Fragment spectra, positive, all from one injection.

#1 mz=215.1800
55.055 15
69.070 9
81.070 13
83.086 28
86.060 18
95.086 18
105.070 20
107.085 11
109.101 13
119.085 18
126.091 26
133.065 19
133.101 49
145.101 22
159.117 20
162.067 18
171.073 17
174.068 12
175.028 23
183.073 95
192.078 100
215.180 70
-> Ion formula probably C16H23+. Possibly formed in the source. Some main peaks are unassigned, so the spectrum may be mixed. Retention time: 166 s.

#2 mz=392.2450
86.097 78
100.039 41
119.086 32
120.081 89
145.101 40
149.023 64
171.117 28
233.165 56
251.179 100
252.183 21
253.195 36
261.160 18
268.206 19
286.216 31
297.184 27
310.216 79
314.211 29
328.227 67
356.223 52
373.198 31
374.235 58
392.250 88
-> Ranked ion formulas (unconfirmed): C22H34NO5+ 0.72. If right, neutral C22H33NO5, [M+H]+. Assuming C22H34NO5+: fragment formulas: 374.235 C22H32NO4+, 356.223 C22H30NO3+, 328.227 C21H30NO2+, 314.211 C20H28NO2+, 310.216 C21H28NO+, 297.184 C20H25O2+, 286.216 C19H28NO+, 268.206 C19H26N+, 253.195 C19H25+, 251.179 C19H23+, 171.117 C13H15+, 149.023 C8H5O3+, 145.101 C11H13+, 120.081 C8H10N+, 119.086 C9H11+, 100.039 C4H6NO2+, 86.097 C5H12N+. Precursor loses H2O to 374.235, 2 H2O to 356.223. Retention time: 177 s.

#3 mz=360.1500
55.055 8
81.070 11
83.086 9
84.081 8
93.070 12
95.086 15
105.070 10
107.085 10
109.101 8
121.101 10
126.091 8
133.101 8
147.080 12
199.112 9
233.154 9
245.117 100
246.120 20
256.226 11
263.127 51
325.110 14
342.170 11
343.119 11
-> Low-mass fragments fit 133.101 C10H13+, 109.101 C8H13+, 107.085 C8H11+, 105.070 C8H9+, 95.086 C7H11+, 93.070 C7H9+, 84.081 C5H10N+, 83.086 C6H11+, 81.070 C6H9+, 55.055 C4H7+. Retention time: 180 s.

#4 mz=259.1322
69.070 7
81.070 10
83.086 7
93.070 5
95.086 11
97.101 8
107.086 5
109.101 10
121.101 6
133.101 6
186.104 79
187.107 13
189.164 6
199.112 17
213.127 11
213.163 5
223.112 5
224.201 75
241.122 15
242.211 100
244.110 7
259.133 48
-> C16H19O3+; most likely C16H18O3 as [M+H]+. No structure assigned. Some main peaks are unassigned, so the spectrum may be mixed. Retention time: 181 s.

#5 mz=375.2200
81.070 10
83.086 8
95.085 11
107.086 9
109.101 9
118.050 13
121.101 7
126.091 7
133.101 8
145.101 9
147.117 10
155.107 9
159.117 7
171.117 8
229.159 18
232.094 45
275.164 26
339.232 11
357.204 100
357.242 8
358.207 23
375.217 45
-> Low-mass fragments fit 171.117 C13H15+, 159.117 C12H15+, 147.117 C11H15+, 145.101 C11H13+, 133.101 C10H13+, 118.050 C4H8NO3+, 109.101 C8H13+, 107.086 C8H11+, 95.085 C7H11+, 83.086 C6H11+, 81.070 C6H9+. Retention time: 181 s.

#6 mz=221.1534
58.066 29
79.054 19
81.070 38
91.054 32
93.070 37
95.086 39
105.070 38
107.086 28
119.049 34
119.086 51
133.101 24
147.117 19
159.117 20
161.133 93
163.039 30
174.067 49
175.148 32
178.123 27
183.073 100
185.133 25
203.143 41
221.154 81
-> Composition C14H21O2+; not identified further. Retention time: 184 s.
Peaks:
- 79.054 C6H7+ loss of C8H14O2
- 81.070 C6H9+ loss of C8H12O2
- 91.054 C7H7+ loss of C7H14O2
- 93.070 C7H9+ loss of C7H12O2
- 95.086 C7H11+ loss of C7H10O2
- 105.070 C8H9+ loss of C6H12O2
- 107.086 C8H11+ loss of C6H10O2
- 119.049 C8H7O+ loss of C6H14O
- 119.086 C9H11+ loss of C5H10O2
- 133.101 C10H13+ loss of C4H8O2
- 147.117 C11H15+ loss of C3H6O2
- 159.117 C12H15+ loss of C2H6O2
- 161.133 C12H17+ loss of C2H4O2
- 175.148 C13H19+ loss of CH2O2
- 185.133 C14H17+ loss of 2 H2O
- 203.143 C14H19O+ loss of H2O
- 221.154 C14H21O2+ precursor

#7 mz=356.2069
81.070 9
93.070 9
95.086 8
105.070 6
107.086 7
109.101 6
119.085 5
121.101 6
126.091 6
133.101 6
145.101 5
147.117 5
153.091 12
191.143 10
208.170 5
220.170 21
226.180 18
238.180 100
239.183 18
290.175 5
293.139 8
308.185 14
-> Ion formula probably C18H30NO6+. Retention time: 185 s.
Peaks:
- 81.070 C6H9+
- 93.070 C7H9+
- 95.086 C7H11+
- 105.070 C8H9+
- 107.086 C8H11+
- 109.101 C8H13+
- 119.085 C9H11+
- 126.091 C7H12NO+
- 133.101 C10H13+
- 145.101 C11H13+
- 147.117 C11H15+
- 153.091 C9H13O2+
- 191.143 C13H19O+ loss of C5H11NO5
- 208.170 C13H22NO+ loss of C5H8O5
- 220.170 C14H22NO+ loss of C4H8O5
- 226.180 C13H24NO2+ loss of C5H6O4
- 238.180 C14H24NO2+ loss of C4H6O4
- 290.175 C17H24NO3+ loss of CH6O3
- 293.139 C16H21O5+ loss of C2H9NO
- 308.185 C17H26NO4+ loss of CH4O2

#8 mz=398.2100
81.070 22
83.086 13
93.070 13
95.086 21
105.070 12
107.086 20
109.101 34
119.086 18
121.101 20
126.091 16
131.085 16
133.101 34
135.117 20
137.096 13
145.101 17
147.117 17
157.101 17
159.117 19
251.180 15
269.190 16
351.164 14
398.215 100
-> Ranked ion formulas (unconfirmed): C27H28NO2+ 0.30; C19H32N3O4S+ 0.13. Low-mass fragments fit 159.117 C12H15+, 157.101 C12H13+, 147.117 C11H15+, 145.101 C11H13+, 135.117 C10H15+, 133.101 C10H13+, 131.085 C10H11+, 119.086 C9H11+, 109.101 C8H13+, 107.086 C8H11+, 105.070 C8H9+, 95.086 C7H11+, 93.070 C7H9+, 83.086 C6H11+, 81.070 C6H9+. Retention time: 186 s.

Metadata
Species: Rattus norvegicus
Instrument: Q Exactive
Study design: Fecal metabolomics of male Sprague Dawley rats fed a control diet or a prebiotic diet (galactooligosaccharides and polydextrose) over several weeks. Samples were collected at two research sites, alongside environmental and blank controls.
Sample: material: feces
Study: ONR RatStudy
